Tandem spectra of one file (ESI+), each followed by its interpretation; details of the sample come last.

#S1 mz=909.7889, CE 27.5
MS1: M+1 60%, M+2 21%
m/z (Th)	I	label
83.0862	44	C6H11+
95.0861	46	C7H11+
101.0881	38
577.5204	79
599.5018	102	C37H68NaO4+
605.5512	63
627.5331	64	C39H72NaO4+
631.5671	89
653.5494	135	C41H74NaO4+
909.7894	999	precursor
Annotation: C57H106NaO6+; most likely C57H106O6 as [M+Na]+. No structure assigned. RT 22.2 min.

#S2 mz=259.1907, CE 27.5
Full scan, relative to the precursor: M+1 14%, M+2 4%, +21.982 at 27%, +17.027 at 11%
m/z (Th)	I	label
57.0708	126	C4H9+
101.0603	393	C5H9O2+ (loss of C9H18O2)
111.0445	490	C6H7O2+ (loss of C8H20O2)
129.0185	325
129.0550	999	C6H9O3+ (loss of C8H18O)
147.0655	307	C6H11O4+ (loss of C8H16)
171.1021	125	C9H15O3+ (loss of C5H12O)
185.1175	111	C10H17O3+ (loss of C4H10O)
189.1125	109	C9H17O4+ (loss of C5H10)
245.1755	69	C13H25O4+ (loss of CH2)
Annotation: C14H27O4+; most likely C14H26O4 as [M+H]+. No structure assigned. Likely class: Fatty Acyls. RT 22.1 min.
Ranked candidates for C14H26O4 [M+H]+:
Diisobutyl adipate, CC(C)COC(=O)CCCCC(=O)OCC(C)C (0.30)
dibutyladipate, CCCCOC(=O)CCCCC(=O)OCCCC (0.21)
other (0.49)

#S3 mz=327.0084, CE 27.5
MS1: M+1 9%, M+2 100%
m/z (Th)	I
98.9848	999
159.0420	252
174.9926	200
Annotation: Ion formula probably C9H19Cl3O4P+. RT 22.2 min.

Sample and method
Organism: Homo sapiens
Acquired on: Thermo Q Exactive Orbitrap
Extract: hexane phase
Method: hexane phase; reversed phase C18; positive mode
Material: Adipocyte spheroids
Treatment: adipogenic differentiation cocktail
Time: day 19
Strain: TERT-hWA
Study: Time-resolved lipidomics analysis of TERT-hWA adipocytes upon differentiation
